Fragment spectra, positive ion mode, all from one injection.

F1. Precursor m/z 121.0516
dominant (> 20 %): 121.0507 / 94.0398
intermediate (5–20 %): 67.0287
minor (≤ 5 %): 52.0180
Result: Mass differences fit HCN to 94.0398. Main product ions: 94.0398 C4H4N3+, 67.0287 C3H3N2+, 52.0180 C3H2N+. Likely Purine, c1ncc2nc[nH]c2n1 (C5H4N4, [M+H]+). RT 1491 s.
Possible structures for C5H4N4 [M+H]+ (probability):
  Purine, c1ncc2nc[nH]c2n1: 0.86
  not listed: 0.14

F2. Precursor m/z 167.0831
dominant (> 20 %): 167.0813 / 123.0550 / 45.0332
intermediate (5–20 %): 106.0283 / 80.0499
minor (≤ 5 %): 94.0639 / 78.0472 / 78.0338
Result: Main product ions: 123.0550 C6H7N2O+, 106.0283 C6H4NO+, 80.0499 C5H6N+, 45.0332 C2H5O+. Likely formula C8H10N2O2 ([M+H]+, ion C8H11N2O2+). RT 1523 s.

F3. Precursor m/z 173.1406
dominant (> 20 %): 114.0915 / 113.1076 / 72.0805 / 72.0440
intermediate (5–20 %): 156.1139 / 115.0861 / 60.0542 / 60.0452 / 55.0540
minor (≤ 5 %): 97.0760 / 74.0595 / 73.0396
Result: Likely Acetylagmatine, CC(=O)NCCCCNC(=N)N (C7H16N4O, [M+H]+). RT 1483 s.
Possible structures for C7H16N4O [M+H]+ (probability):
  Acetylagmatine, CC(=O)NCCCCNC(=N)N: 0.77
  not listed: 0.23

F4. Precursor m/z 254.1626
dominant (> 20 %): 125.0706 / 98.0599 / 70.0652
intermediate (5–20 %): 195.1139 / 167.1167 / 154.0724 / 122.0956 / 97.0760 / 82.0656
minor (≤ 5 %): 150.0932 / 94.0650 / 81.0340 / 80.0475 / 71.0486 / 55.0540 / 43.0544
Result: Peaks explained: 98.0599 C5H8NO+, 70.0652 C4H8N+. [M+H]+ of C11H19N5O2; a weak lead is Verpacamide A, NC(N)=NCCCC1NC(=O)C2CCCN2C1=O or something close to it. RT 1487 s.
Possible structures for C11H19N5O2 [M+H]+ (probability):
  Verpacamide A, NC(N)=NCCCC1NC(=O)C2CCCN2C1=O: 0.69
  not listed: 0.31

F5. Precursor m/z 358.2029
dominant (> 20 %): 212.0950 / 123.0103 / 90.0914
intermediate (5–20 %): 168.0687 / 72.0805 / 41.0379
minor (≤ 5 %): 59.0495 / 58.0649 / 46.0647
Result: Fragments with one fitting formula: 90.0914 C4H12NO+, 72.0805 C4H10N+. RT 1497 s.

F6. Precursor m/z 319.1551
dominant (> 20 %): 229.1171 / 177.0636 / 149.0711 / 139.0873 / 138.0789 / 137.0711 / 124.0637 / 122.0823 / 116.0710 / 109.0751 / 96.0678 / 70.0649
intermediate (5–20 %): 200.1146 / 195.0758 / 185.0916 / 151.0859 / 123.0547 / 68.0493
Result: Fragments with one fitting formula: 151.0859 C8H11N2O+, 137.0711 C7H9N2O+, 123.0547 C6H7N2O+, 70.0649 C4H8N+, 68.0493 C4H6N+. RT 1475 s.

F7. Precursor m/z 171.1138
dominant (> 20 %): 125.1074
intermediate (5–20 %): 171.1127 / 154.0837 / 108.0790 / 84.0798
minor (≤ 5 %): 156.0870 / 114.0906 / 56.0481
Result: Mass differences fit CH2O2 to 125.1074. Likely formula C8H14N2O2 ([M+H]+, ion C8H15N2O2+). This scan alone may not settle the call. RT 1516 s.

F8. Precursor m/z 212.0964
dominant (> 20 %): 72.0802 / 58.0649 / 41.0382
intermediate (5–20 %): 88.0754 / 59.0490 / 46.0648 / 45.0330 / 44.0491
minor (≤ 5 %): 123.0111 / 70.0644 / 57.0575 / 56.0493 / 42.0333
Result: Fragments: 72.0802 C4H10N+, 58.0649 C3H8N+, 45.0330 C2H5O+, 41.0382 C3H5+. Likely C[N+](C)(CCO)CCCS(=O)(=O)[O-] (C7H18NO4S, [M]+). Likely class: Organic sulfonic acids and derivatives. RT 1502 s.
Possible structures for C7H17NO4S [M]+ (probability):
  C[N+](C)(CCO)CCCS(=O)(=O)[O-]: 0.81
  not listed: 0.19

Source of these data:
Organism or sample type: Mus musculus
Instrument: Agilent 6545 series quadrupole
Material: feces
Time: day 14
Strain: C57BL/6
Mouse group: C
Project: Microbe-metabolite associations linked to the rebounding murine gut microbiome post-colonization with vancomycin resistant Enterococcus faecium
